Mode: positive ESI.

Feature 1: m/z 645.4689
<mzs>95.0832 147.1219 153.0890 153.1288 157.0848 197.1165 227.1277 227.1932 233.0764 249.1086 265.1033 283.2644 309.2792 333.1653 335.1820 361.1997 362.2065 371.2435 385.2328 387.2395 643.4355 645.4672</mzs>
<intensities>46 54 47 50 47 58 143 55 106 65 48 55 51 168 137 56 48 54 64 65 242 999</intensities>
<ion>"" "" "C7H14NaO2+" "" "C8H13O3+" "C11H17O3+" "C12H19O4+" "" "" "C12H18NaO4+" "C12H18NaO5+" "" "C20H37O2+" "C17H26NaO5+" "C17H28NaO5+" "" "C19H31NaO5+•" "C20H35O6+" "C22H34NaO4+" "" "" "C37H66NaO7+ (precursor)"</ion>
Best ion formula, uncertain: C37H66NaO7+. Retention time: 11.1 min.
Ranked candidates for C37H66O7 [M+Na]+: Bullatacin, CCCCCCCCCCC(O)C1CCC(C2CCC(C(O)CCCCCCCCCCC(O)CC3=CC(C)OC3=O)O2)O1 (23%) | Squamocin, CCCCCCC(O)CCCC(O)C1CCC(C2CCC(C(O)CCCCCCCCCCCCC3=CC(C)OC3=O)O2)O1 (4%) | other (73%)

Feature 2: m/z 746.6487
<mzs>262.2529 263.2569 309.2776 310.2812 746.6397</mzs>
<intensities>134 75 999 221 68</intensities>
<ion>"C18H32N+" "" "C20H37O2+" "" "C43H88NO8+ (precursor)"</ion>
Best ion formula, uncertain: C43H88NO8+. Another ion of the same compound would help confirm this. Retention time: 11.0 min.

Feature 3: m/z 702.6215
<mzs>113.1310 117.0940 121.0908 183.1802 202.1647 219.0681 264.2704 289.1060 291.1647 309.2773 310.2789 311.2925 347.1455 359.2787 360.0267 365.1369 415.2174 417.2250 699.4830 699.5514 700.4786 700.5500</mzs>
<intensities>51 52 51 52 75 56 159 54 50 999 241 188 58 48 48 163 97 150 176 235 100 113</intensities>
Best ion formula, uncertain: C41H84NO7+. Another ion of the same compound would help confirm this. Retention time: 10.8 min.

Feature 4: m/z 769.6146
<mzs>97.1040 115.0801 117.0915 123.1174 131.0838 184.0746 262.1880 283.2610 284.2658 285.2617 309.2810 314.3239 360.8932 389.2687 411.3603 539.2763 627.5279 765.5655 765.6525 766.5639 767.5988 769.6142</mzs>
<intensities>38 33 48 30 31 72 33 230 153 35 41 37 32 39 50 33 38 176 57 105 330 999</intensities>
Best ion formula, uncertain: C43H86NaO9+. Another ion of the same compound would help confirm this. Retention time: 10.9 min.

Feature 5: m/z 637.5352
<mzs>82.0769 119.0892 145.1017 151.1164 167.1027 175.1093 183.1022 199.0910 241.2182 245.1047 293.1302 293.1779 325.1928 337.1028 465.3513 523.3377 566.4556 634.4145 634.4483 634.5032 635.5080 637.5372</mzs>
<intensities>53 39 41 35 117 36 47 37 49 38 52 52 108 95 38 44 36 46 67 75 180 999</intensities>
Best ion formula, uncertain: C39H73O6+. This scan alone may not settle the call. Retention time: 11.0 min.

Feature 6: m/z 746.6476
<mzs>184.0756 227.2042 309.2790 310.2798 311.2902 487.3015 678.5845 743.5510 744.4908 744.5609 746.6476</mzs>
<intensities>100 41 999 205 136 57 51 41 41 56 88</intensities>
<ion>"C12H10NO+" "" "C20H37O2+" "" "" "" "C38H80NO8+ (loss of C5H8)" "" "" "" "C43H88NO8+ (precursor)"</ion>
Best ion formula, uncertain: C43H88NO8+. Another ion of the same compound would help confirm this. Retention time: 10.7 min.

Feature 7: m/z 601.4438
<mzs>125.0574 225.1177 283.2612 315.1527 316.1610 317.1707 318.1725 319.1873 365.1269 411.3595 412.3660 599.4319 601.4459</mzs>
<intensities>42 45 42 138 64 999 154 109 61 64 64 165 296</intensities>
Best ion formula, uncertain: C37H61O6+. This scan alone may not settle the call. Some main peaks are unassigned, so the spectrum may be mixed. Retention time: 10.7 min.

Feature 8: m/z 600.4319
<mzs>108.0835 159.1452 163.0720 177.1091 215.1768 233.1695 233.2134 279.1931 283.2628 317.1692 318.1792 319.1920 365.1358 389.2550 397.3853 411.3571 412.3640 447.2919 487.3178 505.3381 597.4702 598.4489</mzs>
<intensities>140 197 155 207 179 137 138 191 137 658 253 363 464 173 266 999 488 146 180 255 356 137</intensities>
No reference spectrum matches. No confident formula. Retention time: 11.0 min.

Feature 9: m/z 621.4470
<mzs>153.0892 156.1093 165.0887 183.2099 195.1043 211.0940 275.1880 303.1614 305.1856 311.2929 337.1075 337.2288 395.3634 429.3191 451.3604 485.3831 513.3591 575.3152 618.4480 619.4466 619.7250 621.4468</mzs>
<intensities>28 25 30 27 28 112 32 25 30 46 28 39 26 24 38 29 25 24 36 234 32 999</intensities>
Best ion formula, uncertain: C38H62NaO5+. Another ion of the same compound would help confirm this. Retention time: 10.9 min.

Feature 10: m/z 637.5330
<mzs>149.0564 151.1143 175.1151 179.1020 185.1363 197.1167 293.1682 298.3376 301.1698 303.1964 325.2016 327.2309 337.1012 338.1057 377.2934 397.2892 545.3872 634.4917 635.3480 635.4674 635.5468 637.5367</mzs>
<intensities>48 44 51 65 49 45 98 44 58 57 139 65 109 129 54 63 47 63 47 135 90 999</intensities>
Best ion formula, uncertain: C37H74NaO6+. Another ion of the same compound would help confirm this. Retention time: 10.9 min.

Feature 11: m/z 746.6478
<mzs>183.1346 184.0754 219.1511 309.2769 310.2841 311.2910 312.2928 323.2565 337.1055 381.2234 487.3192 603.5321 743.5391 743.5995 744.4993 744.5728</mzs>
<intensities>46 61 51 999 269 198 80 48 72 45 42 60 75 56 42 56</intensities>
<ion>"" "C12H10NO+" "" "C20H37O2+" "" "" "" "C20H35O3+" "" "" "" "" "" "" "" ""</ion>
Best ion formula, uncertain: C43H88NO8+. Another ion of the same compound would help confirm this. Retention time: 10.6 min.

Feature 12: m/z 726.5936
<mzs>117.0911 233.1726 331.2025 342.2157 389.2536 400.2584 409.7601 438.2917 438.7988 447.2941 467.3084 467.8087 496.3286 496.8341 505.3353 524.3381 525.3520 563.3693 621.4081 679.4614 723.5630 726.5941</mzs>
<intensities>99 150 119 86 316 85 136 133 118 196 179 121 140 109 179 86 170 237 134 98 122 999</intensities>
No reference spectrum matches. No confident formula. Fragments with one fitting formula: 117.0911 C6H13O2+. Retention time: 10.7 min.

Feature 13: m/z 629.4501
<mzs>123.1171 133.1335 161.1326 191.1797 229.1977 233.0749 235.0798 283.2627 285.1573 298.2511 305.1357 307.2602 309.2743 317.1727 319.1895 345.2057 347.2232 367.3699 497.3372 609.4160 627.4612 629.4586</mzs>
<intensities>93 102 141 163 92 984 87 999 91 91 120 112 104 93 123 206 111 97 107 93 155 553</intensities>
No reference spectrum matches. No confident formula. Fragments with one fitting formula: 161.1326 C12H17+, 133.1335 C6H17N2O+, 123.1171 C9H15+. Retention time: 11.0 min.

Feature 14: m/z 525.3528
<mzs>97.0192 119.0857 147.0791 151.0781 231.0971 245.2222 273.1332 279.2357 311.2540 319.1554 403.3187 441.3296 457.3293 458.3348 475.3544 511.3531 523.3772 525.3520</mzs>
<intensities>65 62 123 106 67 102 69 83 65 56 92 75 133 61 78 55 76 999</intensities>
Best ion formula, uncertain: C31H50NaO5+. This scan alone may not settle the call. Retention time: 10.8 min.

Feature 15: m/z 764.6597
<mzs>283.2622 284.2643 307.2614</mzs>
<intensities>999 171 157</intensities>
<ion>"C18H35O2+" "" "C20H35O2+"</ion>
Best ion formula, uncertain: C43H90NO9+. Retention time: 11.0 min.
Ranked candidates for C43H86O9 [M+NH4]+: CCCCCCCCCCCCCCCC(=O)OCCOCCOCCOCCOCCOCCOCCOCCCCCCCCCCCCC (48%) | other (52%)

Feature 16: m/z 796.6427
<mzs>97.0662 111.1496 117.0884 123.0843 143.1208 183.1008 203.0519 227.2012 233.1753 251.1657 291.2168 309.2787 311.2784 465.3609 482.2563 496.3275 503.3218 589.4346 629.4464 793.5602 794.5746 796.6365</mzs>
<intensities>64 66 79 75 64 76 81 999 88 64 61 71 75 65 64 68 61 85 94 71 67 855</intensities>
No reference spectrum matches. No confident formula. Retention time: 11.0 min.

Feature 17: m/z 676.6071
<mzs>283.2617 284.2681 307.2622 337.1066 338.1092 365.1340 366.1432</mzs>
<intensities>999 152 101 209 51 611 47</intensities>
<ion>"C18H35O2+" "" "C20H35O2+" "" "" "" ""</ion>
Likely CCCCCCCCCCCCCCCC(=O)OCCOCCOCCOCCOCCOCCCCCCCCCCCCC or a close isomer (C39H78O7, [M+NH4]+). Retention time: 11.0 min.
Ranked candidates for C39H78O7 [M+NH4]+: CCCCCCCCCCCCCCCC(=O)OCCOCCOCCOCCOCCOCCCCCCCCCCCCC (72%) | other (28%)

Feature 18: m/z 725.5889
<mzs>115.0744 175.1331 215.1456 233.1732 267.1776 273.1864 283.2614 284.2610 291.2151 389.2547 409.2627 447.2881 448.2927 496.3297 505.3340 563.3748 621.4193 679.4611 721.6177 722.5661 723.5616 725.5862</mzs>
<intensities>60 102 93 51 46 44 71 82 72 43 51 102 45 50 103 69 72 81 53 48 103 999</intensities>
Best ion formula, uncertain: C41H82NaO8+. Another ion of the same compound would help confirm this. Retention time: 10.8 min.

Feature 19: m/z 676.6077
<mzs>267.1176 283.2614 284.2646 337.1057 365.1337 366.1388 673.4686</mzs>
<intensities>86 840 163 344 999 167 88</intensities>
Best ion formula, uncertain: C39H82NO7+. Retention time: 10.7 min.

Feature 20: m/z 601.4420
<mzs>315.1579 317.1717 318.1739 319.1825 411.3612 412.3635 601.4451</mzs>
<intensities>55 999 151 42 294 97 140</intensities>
Best ion formula, uncertain: C37H61O6+. This scan alone may not settle the call. Retention time: 10.9 min.

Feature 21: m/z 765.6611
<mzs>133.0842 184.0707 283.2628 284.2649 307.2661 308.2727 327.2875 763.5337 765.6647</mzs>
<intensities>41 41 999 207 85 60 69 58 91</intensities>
Best ion formula, uncertain: C43H90NO9+. The selected precursor is its M+1 isotope peak. Retention time: 10.9 min.

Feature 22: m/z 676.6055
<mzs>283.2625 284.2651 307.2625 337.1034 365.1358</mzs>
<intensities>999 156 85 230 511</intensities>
<ion>"C18H35O2+" "" "C20H35O2+" "" ""</ion>
Likely CCCCCCCCCCCCCCCC(=O)OCCOCCOCCOCCOCCOCCCCCCCCCCCCC or a close isomer (C39H78O7, [M+NH4]+). Retention time: 11.0 min.
Ranked candidates for C39H78O7 [M+NH4]+: CCCCCCCCCCCCCCCC(=O)OCCOCCOCCOCCOCCOCCCCCCCCCCCCC (72%) | other (28%)

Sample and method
Organism: Homo sapiens
Mass spectrometer: maXis
Study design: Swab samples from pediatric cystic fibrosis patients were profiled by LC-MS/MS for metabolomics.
Method: maXis LC-MS/MS
Clinical group: pediatric cystic fibrosis
Project: Pediatric CF samples
